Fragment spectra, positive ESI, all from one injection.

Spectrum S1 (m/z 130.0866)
(74.0239,2)  (83.0605,4)  (84.0445,40)(C4H6NO+ loss of C2H6O)  (84.0809,100)(C5H10N+ loss of CH2O2)  (85.0842,5)  (86.0965,5)(C5H12N+ loss of CO2)  (90.0550,6)(C3H8NO2+ loss of C3H4)  (130.0866,31)(C6H12NO2+ precursor)
Result: [M+H]+ of C6H11NO2; best candidate, uncertain: Pipecolic acid, O=C(O)C1CCCCN1. Class: Carboxylic acids and derivatives. Confidence 0.69. Retention time: 19 s.
Ranked candidates for C6H11NO2 [M+H]+: Pipecolic acid, O=C(O)C1CCCCN1: 0.69 | other: 0.31

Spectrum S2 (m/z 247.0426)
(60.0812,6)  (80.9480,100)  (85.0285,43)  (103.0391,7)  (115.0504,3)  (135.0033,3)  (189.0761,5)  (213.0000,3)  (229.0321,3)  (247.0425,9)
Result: Best ion formula, uncertain: C7H12NaO8+. The call may need more than this one scan. Much of the strong signal is not assigned to this ion. Retention time: 19 s.

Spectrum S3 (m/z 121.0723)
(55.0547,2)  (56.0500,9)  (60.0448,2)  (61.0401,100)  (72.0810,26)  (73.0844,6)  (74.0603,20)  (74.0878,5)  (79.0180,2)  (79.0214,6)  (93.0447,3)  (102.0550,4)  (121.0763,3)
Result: Best ion formula, uncertain: C2H9N4O2+. This scan alone may not settle the call. Confidence 0.87. Retention time: 19 s.

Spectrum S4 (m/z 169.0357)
(55.0296,1)  (70.0403,1)  (96.0682,2)  (97.0761,1)  (98.0350,2)(C3H4N3O+ loss of C2HNO2)  (99.0190,1)(C3H3N2O2+ loss of C2H2N2O)  (105.0370,3)  (109.0650,1)  (109.0762,4)  (123.0555,3)  (124.0872,7)  (126.0301,14)(C4H4N3O2+ loss of HNCO)  (126.1028,1)  (132.0810,1)  (141.0410,22)(C4H5N4O2+ loss of CO)  (142.0444,1)  (144.0407,1)  (150.0551,2)  (150.0916,1)  (151.0478,1)  (152.0092,7)  (169.0358,100)(C5H5N4O3+ precursor)
Result: Likely Uric acid, O=c1[nH]c(=O)c2[nH]c(O)nc2[nH]1 (C5H4N4O3, [M+H]+). Class: Imidazopyrimidines. Confidence 0.86. Retention time: 20 s.
Ranked candidates for C5H4N4O3 [M+H]+: Uric acid, O=c1[nH]c(=O)c2[nH]c(O)nc2[nH]1: 0.86 | 2,4-dihydro-1H-pyrazolo[4,3-d]pyrimidine-3,5,7-trione, O=c1[nH]c(=O)c2[nH][nH]c(=O)c2[nH]1: 0.04 | other: 0.10

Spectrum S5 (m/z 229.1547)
(58.0656,1)(C3H8N+)  (60.0812,4)(C3H10N+ protonated trimethylamine)  (70.0654,9)(C4H8N+ pyrrolinium (proline/pyrrolidine immonium))  (84.9598,1)  (100.0758,1)(C5H10NO+)  (100.9910,1)  (114.0552,1)(C5H8NO2+)  (114.0664,1)  (124.0760,2)(C7H10NO+)  (142.0865,15)(C7H12NO2+ loss of C4H9NO)  (143.0898,1)  (156.0406,1)  (170.0811,1)(C8H12NO3+ loss of C3H9N)  (179.0231,1)  (189.0071,1)  (229.1547,100)(C11H21N2O3+ precursor)
Result: Likely Tmap, CC(C(=O)N1CCCC1C(=O)[O-])[N+](C)(C)C (C11H21N2O3, [M]+). Class: Carboxylic acids and derivatives. Confidence 0.70. Retention time: 20 s.
Ranked candidates for C11H20N2O3 [M]+: Tmap, CC(C(=O)N1CCCC1C(=O)[O-])[N+](C)(C)C: 0.70 | other: 0.30

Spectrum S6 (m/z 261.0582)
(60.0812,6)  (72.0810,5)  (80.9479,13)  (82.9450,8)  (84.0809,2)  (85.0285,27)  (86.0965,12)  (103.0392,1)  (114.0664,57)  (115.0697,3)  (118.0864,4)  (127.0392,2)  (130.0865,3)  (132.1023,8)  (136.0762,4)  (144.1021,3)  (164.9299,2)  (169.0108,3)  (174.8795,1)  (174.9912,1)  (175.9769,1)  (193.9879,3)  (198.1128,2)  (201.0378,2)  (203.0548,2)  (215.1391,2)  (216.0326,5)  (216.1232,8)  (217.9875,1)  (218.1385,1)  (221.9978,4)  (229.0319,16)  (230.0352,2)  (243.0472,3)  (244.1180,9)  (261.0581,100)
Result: Neutral losses: CH4O to 229.0319. Low-mass fragments fit 114.0664 C4H8N3O+, 85.0285 C4H5O2+, 60.0812 C3H10N+. Possible markers: 85.0285 (the acylcarnitine marker). No formula scored well. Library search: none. Retention time: 21 s.

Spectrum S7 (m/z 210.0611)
(80.9480,11)  (82.9451,10)  (83.0494,3)  (86.0965,20)  (100.0759,4)  (102.1280,3)  (111.0077,8)(C5H3O3+ loss of CH9NO4)  (124.9527,6)  (127.0394,3)  (129.0185,100)(C5H5O4+ loss of CH7NO3)  (130.0221,5)  (132.1022,14)  (139.0030,26)  (142.9632,3)  (147.0290,37)(C5H7O5+ loss of CH5NO2)  (148.0327,3)  (150.0553,4)  (157.0132,38)(C6H5O5+ loss of 2 H2O + NH3)  (158.0169,3)  (175.0239,17)(C6H7O6+ loss of H2O + NH3)  (186.9067,4)  (195.0768,10)
Result: Likely Citric acid, O=C(O)CC(O)(CC(=O)O)C(=O)O (C6H8O7, [M+NH4]+). Class: Carboxylic acids and derivatives. Confidence 0.89. Retention time: 21 s.
Ranked candidates for C6H8O7 [M+NH4]+: Citric acid, O=C(O)CC(O)(CC(=O)O)C(=O)O: 0.89 | other: 0.11

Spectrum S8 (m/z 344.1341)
(69.0338,6)(C4H5O+)  (80.9480,16)  (97.0285,14)(C5H5O2+)  (107.0493,13)(C7H7O+)  (112.0393,6)(C5H6NO2+)  (123.0443,9)(C7H7O2+)  (127.0393,14)(C6H7O3+)  (132.1021,6)(C6H14NO2+)  (136.0761,32)(C8H10NO+)  (143.0579,7)  (144.0658,13)(C6H10NO3+)  (147.0443,10)(C9H7O2+)  (148.0761,31)(C9H10NO+)  (161.0682,5)  (164.9208,11)  (164.9302,16)  (165.0548,47)(C9H9O3+)  (166.0583,5)  (176.0659,29)  (182.0815,39)(C9H12NO3+)  (194.0819,18)(C10H12NO3+)  (202.0712,5)(C8H12NO5+)  (212.9753,6)  (214.0865,5)(C13H12NO2+)  (226.0452,38)  (227.0485,5)  (260.0203,5)  (260.0918,9)(C14H14NO4+ loss of CH8O4)  (262.1074,8)(C14H16NO4+ loss of CH6O4)  (280.1182,54)(C14H18NO5+ loss of CH2O2 + H2O)  (281.1215,11)  (298.1285,6)(C14H20NO6+ loss of CH2O2)  (308.1128,80)(C15H18NO6+ loss of 2 H2O)  (309.1168,13)  (326.1235,100)(C15H20NO7+ loss of H2O)  (327.1269,20)
Result: [M+H]+ of C15H21NO8; probably N-Fructosyl tyrosine, O=C(O)C(Cc1ccc(O)cc1)NCC1(O)OC(CO)C(O)C1O or a near isomer. Confidence 0.80. Retention time: 22 s.
Ranked candidates for C15H21NO8 [M+H]+: N-(1-deoxy-fructopyranos-1-yl)-tyrosine betaine, O=C(O)C(Cc1ccc(O)cc1)NCC1(O)OCC(O)C(O)C1O: 0.18 | N-Fructosyl tyrosine, O=C(O)C(Cc1ccc(O)cc1)NCC1(O)OC(CO)C(O)C1O: 0.17 | O=C(O)C(Cc1ccc(O)cc1)NCC(=O)C(O)C(O)C(O)CO: 0.03 | other: 0.62

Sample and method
Sample origin: Homo sapiens
Acquired on: Q Exactive
Study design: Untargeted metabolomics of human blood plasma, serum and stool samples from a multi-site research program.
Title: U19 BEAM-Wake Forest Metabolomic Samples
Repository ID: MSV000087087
